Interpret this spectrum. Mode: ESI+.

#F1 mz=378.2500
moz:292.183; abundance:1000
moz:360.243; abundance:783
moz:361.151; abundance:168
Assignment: Formula candidates: C24H32N3O+ (score 0.28, explains 56%). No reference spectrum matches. Retention 376 s.

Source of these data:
Sample origin: Homo sapiens
Acquired on: LTQ Orbitrap Velos
Treatment: mock infection (control)
Time: 12 h
Method: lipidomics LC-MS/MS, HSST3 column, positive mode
Material: primary lung fibroblasts
Project: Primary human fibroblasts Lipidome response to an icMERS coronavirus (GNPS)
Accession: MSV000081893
